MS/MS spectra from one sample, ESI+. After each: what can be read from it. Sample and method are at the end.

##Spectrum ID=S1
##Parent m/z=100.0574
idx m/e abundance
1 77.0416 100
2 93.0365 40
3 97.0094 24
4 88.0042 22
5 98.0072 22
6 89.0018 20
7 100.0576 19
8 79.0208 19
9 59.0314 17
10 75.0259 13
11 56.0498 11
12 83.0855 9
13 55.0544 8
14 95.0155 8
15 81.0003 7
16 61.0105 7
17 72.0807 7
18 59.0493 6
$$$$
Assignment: Not annotated. RT = 803 s

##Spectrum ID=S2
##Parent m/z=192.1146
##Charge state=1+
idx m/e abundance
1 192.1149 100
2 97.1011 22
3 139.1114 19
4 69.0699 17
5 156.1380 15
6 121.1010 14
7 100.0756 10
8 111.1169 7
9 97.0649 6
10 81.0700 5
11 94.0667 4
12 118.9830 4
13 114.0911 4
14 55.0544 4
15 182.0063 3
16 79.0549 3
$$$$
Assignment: Mass differences fit HCl to 156.1380. Low-mass fragments fit 156.1380 C9H18NO+, 139.1114 C9H15O+, 121.1010 C9H13+, 114.0911 C6H12NO+, 111.1169 C8H15+, 100.0756 C5H10NO+, 97.1011 C7H13+, 97.0649 C6H9O+, 81.0700 C6H9+, 69.0699 C5H9+, 55.0544 C4H7+. RT = 804 s

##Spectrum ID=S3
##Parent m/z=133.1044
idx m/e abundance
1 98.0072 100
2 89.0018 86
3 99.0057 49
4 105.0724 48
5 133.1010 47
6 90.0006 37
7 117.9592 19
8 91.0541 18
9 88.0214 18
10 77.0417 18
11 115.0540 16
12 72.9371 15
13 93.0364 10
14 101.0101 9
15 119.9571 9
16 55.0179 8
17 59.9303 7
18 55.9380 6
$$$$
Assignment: Best ion formula, uncertain: C7H17S+. This spectrum alone may not be enough to confirm it. Some main peaks are unassigned, so the spectrum may be mixed. RT = 808 s

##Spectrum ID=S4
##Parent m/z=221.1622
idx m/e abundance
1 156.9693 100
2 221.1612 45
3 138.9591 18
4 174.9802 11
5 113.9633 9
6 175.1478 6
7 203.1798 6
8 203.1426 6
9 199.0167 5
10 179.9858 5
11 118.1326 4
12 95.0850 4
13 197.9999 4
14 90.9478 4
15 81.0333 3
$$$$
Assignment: Composition C11H22N2NaO+; not identified further. This ion alone may not settle the call. Some main peaks are unassigned, so the spectrum may be mixed. RT = 813 s

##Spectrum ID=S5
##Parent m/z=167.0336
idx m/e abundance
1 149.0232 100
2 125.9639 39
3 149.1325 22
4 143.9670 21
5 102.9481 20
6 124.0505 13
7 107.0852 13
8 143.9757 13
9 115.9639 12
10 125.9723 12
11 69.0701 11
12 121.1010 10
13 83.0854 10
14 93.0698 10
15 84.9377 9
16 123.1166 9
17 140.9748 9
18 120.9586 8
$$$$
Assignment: Likely formula C8H6O4 ([M+H]+, ion C8H7O4+). RT = 813 s

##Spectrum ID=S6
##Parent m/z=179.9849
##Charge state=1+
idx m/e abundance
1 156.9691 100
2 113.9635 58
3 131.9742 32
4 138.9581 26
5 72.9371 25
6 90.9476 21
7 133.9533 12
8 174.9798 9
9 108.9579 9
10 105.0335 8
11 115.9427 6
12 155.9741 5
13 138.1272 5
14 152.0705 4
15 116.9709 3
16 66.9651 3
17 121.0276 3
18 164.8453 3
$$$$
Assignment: Reads as iron adduct ion (FeC5H6N3O+). Estimated probability 0.94. RT = 813 s

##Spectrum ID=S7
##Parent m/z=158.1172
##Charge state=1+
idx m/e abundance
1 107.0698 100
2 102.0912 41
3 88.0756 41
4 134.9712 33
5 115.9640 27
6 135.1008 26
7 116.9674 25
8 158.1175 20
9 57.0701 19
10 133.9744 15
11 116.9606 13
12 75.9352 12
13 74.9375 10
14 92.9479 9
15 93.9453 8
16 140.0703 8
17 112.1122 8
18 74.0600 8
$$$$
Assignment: Best ion formula, uncertain: C8H16NO2+. RT = 815 s

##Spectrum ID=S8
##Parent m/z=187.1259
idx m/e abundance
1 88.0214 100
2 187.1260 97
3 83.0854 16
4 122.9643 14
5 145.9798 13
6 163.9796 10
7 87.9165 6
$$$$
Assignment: [M+H]+ of C9H18N2S; best candidate, uncertain: 3-cyclohexyl-1,1-dimethylthiourea, CN(C)C(=S)NC1CCCCC1. Estimated probability 0.61. RT = 816 s.
Assigned peaks: 83.0854 C6H11+; 88.0214 C3H6NS+ loss of C6H13N; 187.1260 precursor
Chance of each structure for C9H18N2S [M+H]+: 3-cyclohexyl-1,1-dimethylthiourea, CN(C)C(=S)NC1CCCCC1 61%; something else 39%

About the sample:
Organism or sample type: Homo sapiens
Material: saliva
Method: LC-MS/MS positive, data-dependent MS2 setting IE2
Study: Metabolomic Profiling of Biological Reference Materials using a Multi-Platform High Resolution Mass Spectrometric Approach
Keywords: Metabolomics, Biofluid
Accession: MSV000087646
